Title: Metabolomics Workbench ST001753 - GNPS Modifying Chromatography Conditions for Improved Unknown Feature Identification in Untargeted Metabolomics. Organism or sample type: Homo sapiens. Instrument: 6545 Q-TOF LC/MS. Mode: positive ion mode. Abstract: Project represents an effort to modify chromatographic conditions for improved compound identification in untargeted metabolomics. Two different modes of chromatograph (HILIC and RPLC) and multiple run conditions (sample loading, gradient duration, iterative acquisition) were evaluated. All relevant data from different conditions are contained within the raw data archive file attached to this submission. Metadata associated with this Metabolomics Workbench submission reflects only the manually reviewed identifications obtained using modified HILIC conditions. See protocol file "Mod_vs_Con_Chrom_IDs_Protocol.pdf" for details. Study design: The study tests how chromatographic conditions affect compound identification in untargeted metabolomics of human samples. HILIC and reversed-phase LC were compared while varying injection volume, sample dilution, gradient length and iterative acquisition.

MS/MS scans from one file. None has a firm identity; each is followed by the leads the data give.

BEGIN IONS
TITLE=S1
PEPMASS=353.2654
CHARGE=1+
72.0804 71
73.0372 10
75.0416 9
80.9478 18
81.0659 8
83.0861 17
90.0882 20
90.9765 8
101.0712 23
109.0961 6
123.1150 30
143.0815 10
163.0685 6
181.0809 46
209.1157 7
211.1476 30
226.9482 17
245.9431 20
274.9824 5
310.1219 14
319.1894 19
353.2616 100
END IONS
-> Low-mass fragments fit 101.0712 C4H9N2O+, 83.0861 C6H11+, 72.0804 C4H10N+. Formula: undetermined. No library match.

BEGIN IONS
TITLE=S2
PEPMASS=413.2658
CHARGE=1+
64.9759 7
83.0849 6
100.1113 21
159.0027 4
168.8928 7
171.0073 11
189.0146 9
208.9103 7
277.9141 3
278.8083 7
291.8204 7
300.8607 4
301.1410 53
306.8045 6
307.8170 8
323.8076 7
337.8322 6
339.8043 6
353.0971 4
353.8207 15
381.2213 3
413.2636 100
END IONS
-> Peaks explained: 301.1410 C16H22NaO4+, 189.0146 C8H6NaO4+. [M+Na]+ of C24H38O4; a weak lead is Diisooctyl phthalate, CC(C)CCCCCOC(=O)c1ccccc1C(=O)OCCCCCC(C)C or something close to it.

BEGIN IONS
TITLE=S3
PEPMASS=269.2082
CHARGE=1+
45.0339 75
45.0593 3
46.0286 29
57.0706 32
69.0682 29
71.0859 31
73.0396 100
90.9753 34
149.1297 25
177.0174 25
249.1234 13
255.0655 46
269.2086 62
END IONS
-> Low-mass fragments fit 71.0859 C5H11+, 57.0706 C4H9+, 45.0339 C2H5O+. Formula: undetermined. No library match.
